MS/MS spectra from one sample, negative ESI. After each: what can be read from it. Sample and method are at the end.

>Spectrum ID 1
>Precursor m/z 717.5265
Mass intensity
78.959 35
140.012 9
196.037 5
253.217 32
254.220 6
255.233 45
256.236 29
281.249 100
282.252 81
Likely the lipid PE 34:1 (C39H76NO8P, [M-H]-). What was isolated is the M+1 isotope of that ion. Retention time: 65 s. Energy setting: 77.

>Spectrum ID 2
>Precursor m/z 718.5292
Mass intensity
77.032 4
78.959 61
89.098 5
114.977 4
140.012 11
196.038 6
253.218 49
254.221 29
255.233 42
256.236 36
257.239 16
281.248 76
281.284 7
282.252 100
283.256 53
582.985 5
Best ion formula, uncertain: C39H75NO8P-. What was isolated is the M+2 isotope of that ion. Retention time: 66 s. Energy setting: 77.

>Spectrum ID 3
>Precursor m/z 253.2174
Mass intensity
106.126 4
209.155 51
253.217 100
Likely formula C16H30O2 ([M-H]-, ion C16H29O2-). This scan alone may not settle the call. Retention time: 66 s. Energy setting: 77.
Peaks:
  253.217 precursor
  209.155 C13H21O2-

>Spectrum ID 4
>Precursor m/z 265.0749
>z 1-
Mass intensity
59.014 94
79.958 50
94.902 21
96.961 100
The ion is C10H17O6S-. This scan alone may not settle the call. Retention time: 67 s. Energy setting: 77.
Peaks:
  96.961 HO4S-
  59.014 C2H3O2-

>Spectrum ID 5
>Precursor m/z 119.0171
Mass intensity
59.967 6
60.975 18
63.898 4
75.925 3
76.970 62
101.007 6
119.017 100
Best ion formula, uncertain: C4H7O2S-. Class: Sulfonyls. Retention time: 67 s. Energy setting: 77.
Peaks:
  119.017 precursor
  101.007 C4H5OS-
  76.970 CHO2S-
  60.975 CHOS-

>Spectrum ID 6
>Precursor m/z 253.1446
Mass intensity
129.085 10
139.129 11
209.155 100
Likely formula C14H22O4 ([M-H]-, ion C14H21O4-). The spectrum may be mixed. Retention time: 69 s. Energy setting: 77.
Peaks:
  209.155 C13H21O2-
Candidates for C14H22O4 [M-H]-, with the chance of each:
  C=C1C(=O)OC(CCCCCCCC)C1C(=O)O 0.36
  4-methyl-2-octyl-5-oxo-2H-furan-3-carboxylic acid, CCCCCCCCC1OC(=O)C(C)=C1C(=O)O 0.04
  not listed 0.60

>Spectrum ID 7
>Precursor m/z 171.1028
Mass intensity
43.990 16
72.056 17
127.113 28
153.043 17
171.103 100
Likely formula C9H16O3 ([M-H]-, ion C9H15O3-). The spectrum may be mixed. Retention time: 69 s. Energy setting: 77.
Peaks:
  171.103 precursor
  127.113 C8H15O-
Candidates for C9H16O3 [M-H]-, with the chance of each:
  3-oxo-nonanoic acid, CCCCCCC(=O)CC(=O)O 0.14
  FA 9:1+1O, O=CCCCCCCCC(=O)O 0.06
  7-methyl-3-oxooctanoic acid, CC(C)CCCC(=O)CC(=O)O 0.05
  not listed 0.75

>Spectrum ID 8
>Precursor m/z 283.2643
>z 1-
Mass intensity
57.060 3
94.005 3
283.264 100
Best ion formula, uncertain: C18H35O2-. This scan alone may not settle the call. Retention time: 70 s. Energy setting: 77.

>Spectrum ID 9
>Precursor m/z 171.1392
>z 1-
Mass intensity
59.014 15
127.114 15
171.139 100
Likely formula C10H20O2 ([M-H]-, ion C10H19O2-). This scan alone may not settle the call. The spectrum may be mixed. Retention time: 70 s. Energy setting: 77.
Peaks:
  171.139 precursor
  127.114 C8H15O-
  59.014 C2H3O2-

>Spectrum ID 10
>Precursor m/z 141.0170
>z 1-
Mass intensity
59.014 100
Best ion formula, uncertain: C4H6NaO4-. This ion alone may not settle the call. Retention time: 70 s. Energy setting: 77.
Peaks:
  59.014 C2H3O2-

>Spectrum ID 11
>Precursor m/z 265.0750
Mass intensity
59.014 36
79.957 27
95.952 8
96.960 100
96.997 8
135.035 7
Best ion formula, uncertain: C10H17O6S-. Retention time: 71 s. Energy setting: 77.
Peaks:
  96.997 CH5O3S-
  96.960 HO4S-
  59.014 C2H3O2-

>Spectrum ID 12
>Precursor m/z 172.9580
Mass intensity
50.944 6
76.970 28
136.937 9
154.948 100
Best ion formula, uncertain: C2H5O5S2-. This scan alone may not settle the call. The spectrum may be mixed. Retention time: 72 s. Energy setting: 77.
Peaks:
  154.948 C2H3O4S2-
  136.937 C2HO3S2-
  76.970 CHO2S-

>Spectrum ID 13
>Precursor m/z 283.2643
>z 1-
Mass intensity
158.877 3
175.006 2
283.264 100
The ion is C18H35O2-. This scan alone may not settle the call. Retention time: 73 s. Energy setting: 77.

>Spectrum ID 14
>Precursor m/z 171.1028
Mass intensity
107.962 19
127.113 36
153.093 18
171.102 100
Likely formula C9H16O3 ([M-H]-, ion C9H15O3-). The spectrum may be mixed. Retention time: 73 s. Energy setting: 77.
Peaks:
  171.102 precursor
  153.093 C9H13O2-
  127.113 C8H15O-
Candidates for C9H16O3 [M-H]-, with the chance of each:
  2,5,5-trimethyl-4-oxohexanoic acid, CC(CC(=O)C(C)(C)C)C(=O)O 0.14
  4-oxononanoic acid, CCCCCC(=O)CCC(=O)O 0.09
  FA 9:1+1O, O=CCCCCCCCC(=O)O 0.08
  not listed 0.69

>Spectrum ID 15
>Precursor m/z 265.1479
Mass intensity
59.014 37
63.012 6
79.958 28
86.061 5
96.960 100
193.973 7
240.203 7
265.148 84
[M-H]- of C12H26O4S; a weak lead is Dodecyl sulfate, CCCCCCCCCCCCOS(=O)(=O)O or something close to it. The spectrum may be mixed. Retention time: 73 s. Energy setting: 77.
Peaks:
  265.148 precursor
  96.960 HO4S-
  59.014 C2H3O2-
Candidates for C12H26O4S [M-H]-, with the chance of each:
  Dodecyl sulfate, CCCCCCCCCCCCOS(=O)(=O)O 0.60
  not listed 0.40

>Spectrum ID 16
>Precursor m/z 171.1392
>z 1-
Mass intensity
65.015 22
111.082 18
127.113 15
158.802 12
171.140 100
Likely formula C10H20O2 ([M-H]-, ion C10H19O2-). The spectrum may be mixed. Retention time: 74 s. Energy setting: 77.

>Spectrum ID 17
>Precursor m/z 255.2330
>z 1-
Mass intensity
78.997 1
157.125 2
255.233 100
The ion is C16H31O2-. This scan alone may not settle the call. Retention time: 74 s. Energy setting: 77.

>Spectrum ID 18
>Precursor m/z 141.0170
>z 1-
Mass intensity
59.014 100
Best ion formula, uncertain: C4H6NaO4-. This ion alone may not settle the call. Retention time: 74 s. Energy setting: 77.
Peaks:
  59.014 C2H3O2-

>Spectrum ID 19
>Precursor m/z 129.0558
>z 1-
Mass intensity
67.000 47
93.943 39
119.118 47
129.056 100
The ion is C6H9O3-. Retention time: 74 s. Energy setting: 77.

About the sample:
Mass spectrometer: Thermo Orbitrap Exploris 240
Run type: pooled QC
Sample metadata: material: Bacterial cells
Data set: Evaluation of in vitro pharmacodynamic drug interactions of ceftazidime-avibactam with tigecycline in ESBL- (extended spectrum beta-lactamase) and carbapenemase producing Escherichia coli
